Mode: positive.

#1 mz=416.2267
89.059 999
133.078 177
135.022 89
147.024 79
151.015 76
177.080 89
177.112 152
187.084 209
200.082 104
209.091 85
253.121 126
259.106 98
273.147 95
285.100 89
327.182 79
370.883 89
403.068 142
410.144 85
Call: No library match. No confident formula. Fragments with one fitting formula: 89.059 C4H9O2+. Retention 173 s.

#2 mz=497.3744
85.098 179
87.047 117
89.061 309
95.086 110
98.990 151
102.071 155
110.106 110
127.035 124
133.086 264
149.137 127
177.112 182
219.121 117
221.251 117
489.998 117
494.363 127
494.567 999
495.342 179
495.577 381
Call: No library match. No confident formula. Fragments with one fitting formula: 95.086 C7H11+. Retention 493 s.

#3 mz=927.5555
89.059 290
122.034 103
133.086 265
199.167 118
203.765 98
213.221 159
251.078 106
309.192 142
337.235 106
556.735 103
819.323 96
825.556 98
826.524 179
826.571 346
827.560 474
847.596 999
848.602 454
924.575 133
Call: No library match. No confident formula. Fragments with one fitting formula: 122.034 C5H4N3O+, 89.059 C4H9O2+. Retention 341 s.

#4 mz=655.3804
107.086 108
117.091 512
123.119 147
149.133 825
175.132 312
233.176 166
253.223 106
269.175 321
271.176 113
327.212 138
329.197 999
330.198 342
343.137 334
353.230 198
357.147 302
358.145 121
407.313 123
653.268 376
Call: Ion formula probably C36H56NaO9+. Confidence 0.66. Retention 314 s.
Annotated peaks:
  107.086: C8H11+
  117.091: C6H13O2+
  149.133: C11H17+
  175.132: C9H19O3+
  269.175: C15H25O4+
  327.212: C16H32NaO5+
  329.197: C17H29O6+

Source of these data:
Organism: Homo sapiens
Instrument: maXis
Study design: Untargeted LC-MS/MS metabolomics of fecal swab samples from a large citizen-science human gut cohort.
Material: feces
Extract: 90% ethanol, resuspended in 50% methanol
Dataset: AmericanGut3K dataset
